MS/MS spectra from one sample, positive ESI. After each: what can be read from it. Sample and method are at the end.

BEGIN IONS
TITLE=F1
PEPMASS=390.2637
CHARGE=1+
57.0705 11 C4H9+
61.0814 5
74.0970 100 C4H12N+
141.8421 6
223.7938 10
307.8770 6
380.3068 5
END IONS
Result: Best ion formula, uncertain: C23H36NO4+. Estimated probability 0.80. RT = 9.0 min

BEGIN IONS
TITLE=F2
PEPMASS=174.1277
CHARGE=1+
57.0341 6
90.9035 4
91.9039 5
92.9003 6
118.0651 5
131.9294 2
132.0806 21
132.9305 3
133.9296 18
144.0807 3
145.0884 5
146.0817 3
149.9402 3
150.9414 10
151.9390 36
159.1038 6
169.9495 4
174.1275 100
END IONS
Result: Composition C12H16N+; not identified further. RT = 9.0 min

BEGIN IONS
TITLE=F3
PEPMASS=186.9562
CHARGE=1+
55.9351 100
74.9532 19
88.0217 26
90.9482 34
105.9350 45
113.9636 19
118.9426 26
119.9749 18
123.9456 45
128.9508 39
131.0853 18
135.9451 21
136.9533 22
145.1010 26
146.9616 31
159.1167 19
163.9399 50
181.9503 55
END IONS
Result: Reads as inorganic or metal-containing ion. Estimated probability 0.80. RT = 9.0 min

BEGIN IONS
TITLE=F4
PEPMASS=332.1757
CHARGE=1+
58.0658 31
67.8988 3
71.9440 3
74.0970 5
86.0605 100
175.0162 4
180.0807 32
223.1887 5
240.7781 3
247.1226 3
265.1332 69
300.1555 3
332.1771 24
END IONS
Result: Low-mass fragments fit 86.0605 C4H8NO+, 74.0970 C4H12N+, 58.0658 C3H8N+. RT = 9.0 min

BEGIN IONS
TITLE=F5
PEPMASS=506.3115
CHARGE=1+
57.0706 12 C4H9+
63.9614 5
74.0970 100 C4H12N+
205.0311 4
217.8733 28
303.3416 6
367.7986 5
END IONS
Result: Best ion formula, uncertain: C28H44NO7+. This ion alone may not settle the call. Estimated probability 0.82. RT = 9.1 min

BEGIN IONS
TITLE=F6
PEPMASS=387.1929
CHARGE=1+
55.0549 3
57.0706 18 C4H9+
71.0498 17 C4H7O+
83.0497 26 C5H7O+
101.0601 10 C5H9O2+
175.0154 100
227.0467 7 C12H7N2O3+
231.0779 13 C12H11N2O3+
275.0677 19 C13H11N2O5+
331.1301 85 C17H19N2O5+ loss of C4H8
387.1930 4 precursor
END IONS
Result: Best ion formula, uncertain: C21H27N2O5+. Estimated probability 0.75. RT = 9.1 min

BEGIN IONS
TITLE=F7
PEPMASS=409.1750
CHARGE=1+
74.0969 12 C4H12N+
133.1014 2 C10H13+
198.0961 2
219.0127 11
219.0383 4 C8H8N2NaO4+
289.1567 2 C19H22NaO+
303.3278 3
374.7477 2
409.1746 100 precursor
END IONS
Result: Best ion formula, uncertain: C21H26N2NaO5+. This ion alone may not settle the call. Estimated probability 0.63. RT = 9.1 min

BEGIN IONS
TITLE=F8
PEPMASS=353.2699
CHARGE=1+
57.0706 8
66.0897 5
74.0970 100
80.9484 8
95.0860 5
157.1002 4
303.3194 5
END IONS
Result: Low-mass fragments fit 95.0860 C7H11+, 74.0970 C4H12N+. Tentative formulas, best first: C22H33N4+ (score 0.30, explains 50%). RT = 9.1 min

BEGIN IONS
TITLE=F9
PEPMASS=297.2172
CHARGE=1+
69.0704 9 C5H9+
81.0706 4 C6H9+
82.0656 4 C5H8N+
84.0810 7 C5H10N+
84.9600 4
98.0966 8 C6H12N+
116.1071 8 C6H14NO+
135.1173 4 C10H15+
138.1279 29 C9H16N+
142.0859 10 C7H12NO2+
154.1232 5 C9H16NO+
168.1380 5 C10H18NO+
169.1004 4
175.0749 7
223.1458 4
251.1786 5
267.2059 22
297.2170 100 precursor
END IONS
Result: Composition C16H29N2O3+; not identified further. A better scan would help confirm this. Estimated probability 0.93. RT = 9.1 min

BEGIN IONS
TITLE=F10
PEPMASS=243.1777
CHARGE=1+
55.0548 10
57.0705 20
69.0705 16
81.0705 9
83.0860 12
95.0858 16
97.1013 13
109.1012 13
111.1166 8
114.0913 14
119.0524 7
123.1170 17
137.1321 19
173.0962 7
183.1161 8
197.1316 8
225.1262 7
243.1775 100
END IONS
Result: Low-mass fragments fit 123.1170 C9H15+, 109.1012 C8H13+, 97.1013 C7H13+, 95.0858 C7H11+, 83.0860 C6H11+, 81.0705 C6H9+, 69.0705 C5H9+, 57.0705 C4H9+, 55.0548 C4H7+. RT = 9.1 min

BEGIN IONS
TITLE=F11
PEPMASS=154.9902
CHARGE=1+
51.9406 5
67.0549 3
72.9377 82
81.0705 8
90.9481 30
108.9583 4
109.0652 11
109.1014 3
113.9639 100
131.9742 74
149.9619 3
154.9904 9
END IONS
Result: Reads as inorganic or metal-containing ion. Estimated probability 0.80. RT = 9.1 min

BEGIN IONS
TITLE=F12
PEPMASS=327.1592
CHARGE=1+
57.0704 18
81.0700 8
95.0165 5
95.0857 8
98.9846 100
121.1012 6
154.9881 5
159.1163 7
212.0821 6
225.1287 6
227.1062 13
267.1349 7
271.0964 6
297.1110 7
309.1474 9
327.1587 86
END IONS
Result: Best ion formula, uncertain: C20H23O4+. A better scan would help confirm this. RT = 9.1 min

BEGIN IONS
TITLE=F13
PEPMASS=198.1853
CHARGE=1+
55.0549 16 C4H7+
57.0706 12 C4H9+
69.0704 19 C5H9+
81.0705 10 C6H9+
83.0861 41 C6H11+
95.0859 9 C7H11+
97.0653 9 C6H9O+
97.1016 23 C7H13+
100.0761 12 C5H10NO+ loss of C7H14
107.0861 9 C8H11+ loss of C4H13NO
111.0809 7 C7H11O+ loss of C5H13N
114.0917 10 C6H12NO+ loss of C6H12
121.1011 7 C9H13+ loss of C3H11NO
153.0693 11
163.1481 25 C12H19+ loss of H2O + NH3
181.0647 100
181.1584 14 C12H21O+ loss of NH3
198.1852 45 precursor
END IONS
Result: Composition C12H24NO+; not identified further. Estimated probability 1.00. RT = 9.2 min

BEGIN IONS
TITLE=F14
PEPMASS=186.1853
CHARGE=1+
55.0550 1
57.0706 12 C4H9+
69.0706 1 C5H9+
71.0497 1 C4H7O+
71.0862 3 C5H11+
74.0606 7 C3H8NO+
83.0860 1 C6H11+
85.1018 1 C6H13+
88.0762 23 C4H10NO+ loss of C7H14
95.0858 1
100.0759 1
102.0917 13 C5H12NO+ loss of C6H12
116.1073 4 C6H14NO+ loss of C5H10
130.1227 1 C7H16NO+ loss of C4H8
140.9512 1
186.1852 100 precursor
END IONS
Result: [M+H]+ of C11H23NO; probably undecanamide, CCCCCCCCCCC(N)=O or a near isomer. Estimated probability 0.73. RT = 9.2 min.
Ranked candidates for C11H23NO [M+H]+: undecanamide, CCCCCCCCCCC(N)=O, p=0.73 | none of these, p=0.27

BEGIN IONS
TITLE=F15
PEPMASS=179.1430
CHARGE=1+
59.0497 10 C3H7O+
81.0700 13 C6H9+ loss of C6H10O
95.0859 35 C7H11+ loss of C5H8O
96.8963 9
109.0650 9 C7H9O+ loss of C5H10
109.1015 22 C8H13+ loss of C4H6O
119.0855 24 C9H11+ loss of C3H8O
121.1015 24 C9H13+ loss of C3H6O
123.0804 19 C8H11O+ loss of C4H8
133.1009 21 C10H13+ loss of C2H6O
135.1167 29 C10H15+ loss of C2H4O
137.0959 34 C9H13O+ loss of C3H6
137.1325 31 C10H17+ loss of C2H2O
137.9227 21
155.9334 46
155.9745 22
161.1326 14 C12H17+ loss of H2O
179.1432 100 precursor
END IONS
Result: Likely formula C12H18O ([M+H]+, ion C12H19O+). Estimated probability 0.73. RT = 9.3 min

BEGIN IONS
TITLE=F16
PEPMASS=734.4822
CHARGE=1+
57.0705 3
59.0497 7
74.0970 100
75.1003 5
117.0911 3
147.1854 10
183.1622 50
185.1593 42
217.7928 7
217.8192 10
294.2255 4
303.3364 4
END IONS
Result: Low-mass fragments fit 74.0970 C4H12N+, 59.0497 C3H7O+. RT = 9.3 min

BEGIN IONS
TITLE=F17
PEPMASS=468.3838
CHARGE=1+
57.0706 4 C4H9+
74.0971 37 C4H12N+
203.1429 4
217.1683 11
217.1954 12 C16H25+
219.1743 100 C15H23O+
219.1984 5
303.3375 5
END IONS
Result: Best ion formula, uncertain: C31H50NO2+. Estimated probability 0.65. RT = 9.3 min.
Ranked candidates for C31H49NO2 [M+H]+: FA 15 (antioxidant), CN(Cc1cc(C(C)(C)C)c(O)c(C(C)(C)C)c1)Cc1cc(C(C)(C)C)c(O)c(C(C)(C)C)c1, p=0.16 | CN(Cc1cc(C(C)(C)C)cc(C(C)(C)C)c1O)Cc1cc(C(C)(C)C)cc(C(C)(C)C)c1O, p=0.05 | none of these, p=0.79

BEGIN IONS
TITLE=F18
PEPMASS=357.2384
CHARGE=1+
142.0865 60 C7H12NO2+
211.1443 6 C11H19N2O2+
239.1381 8
255.1704 60 C13H23N2O3+
271.1656 3
325.2123 100 C17H29N2O4+ loss of CH4O
357.2404 9 precursor
END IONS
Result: Likely formula C18H32N2O5 ([M+H]+, ion C18H33N2O5+). Estimated probability 0.73. RT = 9.3 min

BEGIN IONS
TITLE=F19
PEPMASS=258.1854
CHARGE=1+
50.9505 5
51.9783 5
57.0705 9 C4H9+
58.0658 59 C3H8N+
62.0607 8 C2H8NO+
114.0913 6 C6H12NO+
216.9572 22
216.9841 32
258.1848 100 precursor
END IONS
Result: Likely formula C17H23NO ([M+H]+, ion C17H24NO+). Estimated probability 0.81. RT = 9.4 min.
Ranked candidates: Proheptazine, CCC(=O)OC1(c2ccccc2)CCCN(C)CC1C as [M+H-H2O]+, p=0.13 | Pirandamine, CN(C)CCC1(C)OCCC2=C1Cc1ccccc12 as [M+H]+, p=0.04 | none of these, p=0.83

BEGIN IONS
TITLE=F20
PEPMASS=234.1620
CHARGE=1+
55.0549 41 C4H7+
57.0706 37 C4H9+
69.0705 57 C5H9+
81.0704 29 C6H9+
83.0860 100 C6H11+
86.0605 17 C4H8NO+
95.0859 22 C7H11+
97.0652 21 C6H9O+
97.1016 64 C7H13+
100.0761 31 C5H10NO+
107.0858 23 C8H11+
111.0807 20 C7H11O+
114.0916 23 C6H12NO+
121.1013 20 C9H13+
163.1480 46
181.1585 23
198.1852 24 C12H24NO+ loss of HCl
234.1620 87 precursor
END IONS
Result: Best ion formula, uncertain: C12H25ClNO+. Estimated probability 0.54. RT = 9.4 min.
Ranked candidates for C12H24ClNO [M+H]+: 12-chlorododecanamide, NC(=O)CCCCCCCCCCCCl, p=0.37 | none of these, p=0.63

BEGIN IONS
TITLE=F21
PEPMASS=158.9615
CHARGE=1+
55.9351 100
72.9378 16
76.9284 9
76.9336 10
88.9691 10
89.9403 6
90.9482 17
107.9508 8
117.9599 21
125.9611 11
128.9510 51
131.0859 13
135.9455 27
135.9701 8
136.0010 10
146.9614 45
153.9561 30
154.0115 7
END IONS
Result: Reads as inorganic or metal-containing ion. Estimated probability 0.80. RT = 9.5 min

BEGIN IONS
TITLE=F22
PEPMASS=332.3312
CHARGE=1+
58.0659 43 C3H8N+
91.0547 99 C7H7+
119.0857 4 C9H11+
240.2688 46 C16H34N+ loss of C7H8
332.3312 100 precursor
END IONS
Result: [M]+ of C23H42N; probably Benzyl-dimethyl-tetradecylammonium, CCCCCCCCCCCCCC[N+](C)(C)Cc1ccccc1 or a near isomer. Estimated probability 0.80. RT = 9.5 min.
Ranked candidates for C23H42N [M]+: Benzyl-dimethyl-tetradecylammonium, CCCCCCCCCCCCCC[N+](C)(C)Cc1ccccc1, p=0.80 | none of these, p=0.20

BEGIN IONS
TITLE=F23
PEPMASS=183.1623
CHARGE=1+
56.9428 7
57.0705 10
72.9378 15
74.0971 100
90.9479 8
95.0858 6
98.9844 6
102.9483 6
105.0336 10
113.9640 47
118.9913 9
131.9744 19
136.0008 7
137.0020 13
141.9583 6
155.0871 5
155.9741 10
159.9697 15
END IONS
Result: Low-mass fragments fit 74.0971 C4H12N+. RT = 9.5 min

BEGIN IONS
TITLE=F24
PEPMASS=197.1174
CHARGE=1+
57.0706 73 C4H9+
71.0494 8 C4H7O+
80.9482 6
81.0338 8 C5H5O+
95.0496 14 C6H7O+
95.0856 10 C7H11+
97.0288 54 C5H5O2+
99.0443 22 C5H7O2+ loss of C6H10O
109.1012 10 C8H13+ loss of C3H4O3
113.0598 11 C6H9O2+ loss of C5H8O
123.0444 34 C7H7O2+ loss of C4H10O
137.0958 11 C9H13O+ loss of C2H4O2
141.0547 100 C7H9O3+ loss of C4H8
151.1119 26 C10H15O+ loss of CH2O2
169.1011 7
179.1067 67 C11H15O2+ loss of H2O
182.1081 6
197.1166 41 precursor
END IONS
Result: Likely formula C11H16O3 ([M+H]+, ion C11H17O3+). Estimated probability 0.80. RT = 9.5 min

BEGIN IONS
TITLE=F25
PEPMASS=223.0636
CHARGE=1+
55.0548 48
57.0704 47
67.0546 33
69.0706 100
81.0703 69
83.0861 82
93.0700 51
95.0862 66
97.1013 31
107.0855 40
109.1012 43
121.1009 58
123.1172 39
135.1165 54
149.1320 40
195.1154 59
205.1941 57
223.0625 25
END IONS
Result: Low-mass fragments fit 107.0855 C8H11+, 97.1013 C7H13+, 95.0862 C7H11+, 93.0700 C7H9+, 83.0861 C6H11+, 81.0703 C6H9+, 69.0706 C5H9+, 67.0546 C5H7+, 57.0704 C4H9+, 55.0548 C4H7+. RT = 9.5 min

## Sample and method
Source given for the study: environmental samples
Instrument: Q Exactive
Material: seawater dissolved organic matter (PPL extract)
Setting: CTD cast seawater
Method: LC-MS/MS positive mode, Q Exactive
Project: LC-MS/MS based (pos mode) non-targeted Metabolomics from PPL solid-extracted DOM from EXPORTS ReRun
Tags: dom, EXPORTS, Marine Metabolomics
